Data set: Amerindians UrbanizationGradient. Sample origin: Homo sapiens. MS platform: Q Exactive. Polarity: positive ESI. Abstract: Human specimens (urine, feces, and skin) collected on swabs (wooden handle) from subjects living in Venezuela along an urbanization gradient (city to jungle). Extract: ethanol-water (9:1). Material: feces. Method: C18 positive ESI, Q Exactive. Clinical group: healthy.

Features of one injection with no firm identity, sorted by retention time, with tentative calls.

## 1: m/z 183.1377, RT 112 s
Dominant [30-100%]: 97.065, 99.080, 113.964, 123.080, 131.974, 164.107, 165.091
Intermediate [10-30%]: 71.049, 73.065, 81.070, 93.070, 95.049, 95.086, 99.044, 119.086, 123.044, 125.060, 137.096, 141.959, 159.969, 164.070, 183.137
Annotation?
Mass differences fit C2H6O to 137.096. Likely formula C11H18O2 ([M+H]+, ion C11H19O2+). Estimated probability 0.72.

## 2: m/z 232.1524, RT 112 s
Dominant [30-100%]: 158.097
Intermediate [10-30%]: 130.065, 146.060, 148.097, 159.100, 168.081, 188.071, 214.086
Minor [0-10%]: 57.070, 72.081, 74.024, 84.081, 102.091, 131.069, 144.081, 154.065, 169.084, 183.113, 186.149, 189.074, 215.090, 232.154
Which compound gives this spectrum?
By mass alone: 148.097 C6H14NO3+, 102.091 C5H12NO+.

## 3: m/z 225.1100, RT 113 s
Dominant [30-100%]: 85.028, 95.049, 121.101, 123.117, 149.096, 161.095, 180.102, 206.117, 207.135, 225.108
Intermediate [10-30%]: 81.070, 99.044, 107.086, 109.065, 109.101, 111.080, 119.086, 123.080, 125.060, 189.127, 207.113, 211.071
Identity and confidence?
Mass differences fit CH2O2 + H2O to 161.095. By mass alone: 123.117 C9H15+, 99.044 C5H7O2+, 85.028 C4H5O2+.

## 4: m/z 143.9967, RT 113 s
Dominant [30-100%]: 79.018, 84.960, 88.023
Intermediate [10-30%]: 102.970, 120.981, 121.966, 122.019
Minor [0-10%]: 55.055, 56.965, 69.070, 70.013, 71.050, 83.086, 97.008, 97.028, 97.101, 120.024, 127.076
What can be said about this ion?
Likely inorganic or metal-containing ion. This scan alone may not settle the call. Estimated probability 0.78.

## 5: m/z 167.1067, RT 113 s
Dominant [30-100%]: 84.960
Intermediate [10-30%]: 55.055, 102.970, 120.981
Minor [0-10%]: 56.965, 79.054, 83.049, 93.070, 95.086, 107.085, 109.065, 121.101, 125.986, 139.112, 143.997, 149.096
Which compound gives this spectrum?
Composition C10H15O2+; not identified further. Much of the strong signal is not assigned to this ion.

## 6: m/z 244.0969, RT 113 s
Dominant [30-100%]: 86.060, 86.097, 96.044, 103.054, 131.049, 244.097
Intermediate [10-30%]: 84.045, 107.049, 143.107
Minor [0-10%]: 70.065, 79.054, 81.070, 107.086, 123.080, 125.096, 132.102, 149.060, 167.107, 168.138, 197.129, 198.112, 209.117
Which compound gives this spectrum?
Best ion formula, uncertain: C14H14NO3+. Estimated probability 0.67.
Ranked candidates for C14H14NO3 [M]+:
  2-(3-hydroxypyridin-1-ium-1-yl)-3-phenylpropanoate, O=C(O)C(Cc1ccccc1)[n+]1cccc(O)c1 38%
  none of these 62%

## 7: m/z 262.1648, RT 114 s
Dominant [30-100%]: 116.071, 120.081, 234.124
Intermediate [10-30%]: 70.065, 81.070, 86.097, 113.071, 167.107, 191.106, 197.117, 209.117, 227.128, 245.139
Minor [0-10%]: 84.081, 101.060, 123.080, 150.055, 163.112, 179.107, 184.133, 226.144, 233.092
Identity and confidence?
Mass differences fit NH3 to 245.139, H2O + NH3 to 227.128. Best ion formula, uncertain: C12H24NO5+. Estimated probability 0.68.

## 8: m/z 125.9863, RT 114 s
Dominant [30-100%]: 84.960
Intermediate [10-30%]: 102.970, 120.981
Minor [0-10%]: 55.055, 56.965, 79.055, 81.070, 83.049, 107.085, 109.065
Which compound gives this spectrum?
Reads as calcium adduct ion (CaC3H4NO2+). Estimated probability 0.65.

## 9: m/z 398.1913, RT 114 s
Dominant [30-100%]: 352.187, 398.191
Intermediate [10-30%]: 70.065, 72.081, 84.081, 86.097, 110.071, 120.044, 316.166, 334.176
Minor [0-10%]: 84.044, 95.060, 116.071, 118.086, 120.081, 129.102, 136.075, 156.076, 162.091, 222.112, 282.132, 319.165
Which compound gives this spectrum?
Mass differences fit CH2O2 to 352.187, CH2O2 + H2O to 334.176. Best ion formula, uncertain: C18H28N3O7+. Estimated probability 0.72.

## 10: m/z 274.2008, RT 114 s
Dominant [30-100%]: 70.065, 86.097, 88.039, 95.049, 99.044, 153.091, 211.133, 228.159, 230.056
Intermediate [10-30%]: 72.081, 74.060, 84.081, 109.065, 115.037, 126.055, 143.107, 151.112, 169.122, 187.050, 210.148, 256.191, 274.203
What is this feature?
Mass differences fit H2O to 256.191, C2H6O to 228.159. Likely formula C14H27NO4 ([M+H]+, ion C14H28NO4+). This scan alone may not settle the call. Estimated probability 0.72.

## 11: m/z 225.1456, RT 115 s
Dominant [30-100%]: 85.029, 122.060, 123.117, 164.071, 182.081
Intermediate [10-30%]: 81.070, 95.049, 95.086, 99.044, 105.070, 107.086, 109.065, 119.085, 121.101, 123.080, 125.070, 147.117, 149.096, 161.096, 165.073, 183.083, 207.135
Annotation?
Mass differences fit H2O to 207.135. By mass alone: 149.096 C10H13O+.

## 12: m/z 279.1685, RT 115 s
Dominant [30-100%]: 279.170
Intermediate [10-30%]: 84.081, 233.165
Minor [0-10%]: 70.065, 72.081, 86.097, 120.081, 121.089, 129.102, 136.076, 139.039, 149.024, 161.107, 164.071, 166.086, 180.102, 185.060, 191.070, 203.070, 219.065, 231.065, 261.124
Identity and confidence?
Best ion formula, uncertain: C15H23N2O3+. This scan alone may not settle the call. Estimated probability 0.71.

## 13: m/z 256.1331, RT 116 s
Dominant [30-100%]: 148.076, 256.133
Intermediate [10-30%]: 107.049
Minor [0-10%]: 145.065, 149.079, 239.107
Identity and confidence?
Tentatively Oc1cccc(CC2NCCc3cc(O)ccc32)c1 or a related isomer (C16H17NO2, [M+H]+). Class: Isoquinolines and derivatives. Estimated probability 0.51.
Ranked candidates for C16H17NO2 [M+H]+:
  Oc1cccc(CC2NCCc3cc(O)ccc32)c1 15%
  Oc1cccc(CC2NCCc3ccc(O)cc32)c1 (in silico) 6%
  none of these 79%

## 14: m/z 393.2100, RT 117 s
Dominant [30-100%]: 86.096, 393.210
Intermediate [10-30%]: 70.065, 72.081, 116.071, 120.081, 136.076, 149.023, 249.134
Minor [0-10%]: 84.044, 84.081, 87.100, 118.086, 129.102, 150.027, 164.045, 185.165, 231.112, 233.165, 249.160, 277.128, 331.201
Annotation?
By mass alone: 120.081 C8H10N+, 86.096 C5H12N+, 70.065 C4H8N+.

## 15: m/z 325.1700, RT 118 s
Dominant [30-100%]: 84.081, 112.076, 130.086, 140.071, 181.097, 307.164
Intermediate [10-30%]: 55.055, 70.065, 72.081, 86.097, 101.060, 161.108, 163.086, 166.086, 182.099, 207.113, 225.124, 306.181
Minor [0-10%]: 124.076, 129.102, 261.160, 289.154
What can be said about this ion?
By mass alone: 140.071 C7H10NO2+, 130.086 C6H12NO2+, 112.076 C6H10NO+.
